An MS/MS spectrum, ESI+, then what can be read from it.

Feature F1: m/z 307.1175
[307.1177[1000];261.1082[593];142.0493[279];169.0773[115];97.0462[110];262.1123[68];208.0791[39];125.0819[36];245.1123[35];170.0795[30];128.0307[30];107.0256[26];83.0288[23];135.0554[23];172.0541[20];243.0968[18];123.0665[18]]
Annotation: Fragments with one fitting formula: 142.0493 C6H8NO3+, 125.0819 C5H9N4+. Retention 140 s.

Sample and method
Organism or sample type: Amanita muscaria subsp. flavivolvata
Acquired on: impact HD
This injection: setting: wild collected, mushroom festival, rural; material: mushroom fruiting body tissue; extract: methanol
Project: Mount Pisgah Mushrooms 2019 Samples
Keywords: Mushrooms, Mount Pisgah
